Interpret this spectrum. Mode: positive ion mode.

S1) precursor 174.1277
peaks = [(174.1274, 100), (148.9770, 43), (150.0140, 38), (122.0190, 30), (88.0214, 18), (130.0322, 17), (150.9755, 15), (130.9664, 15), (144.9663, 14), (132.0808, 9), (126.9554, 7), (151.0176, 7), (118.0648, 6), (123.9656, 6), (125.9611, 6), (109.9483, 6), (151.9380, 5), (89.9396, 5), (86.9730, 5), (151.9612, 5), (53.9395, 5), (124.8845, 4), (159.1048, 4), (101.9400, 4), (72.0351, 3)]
Tentative composition C12H16N+. This spectrum alone may not be enough to confirm it. Some main peaks are unassigned, so the spectrum may be mixed. Elutes at 6.9 min.

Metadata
Mass spectrometer: Q Exactive
Run type: blank
Method: C18 RP-UHPLC positive, Q Exactive
Project: cheese cultures - Jan 2018
Repository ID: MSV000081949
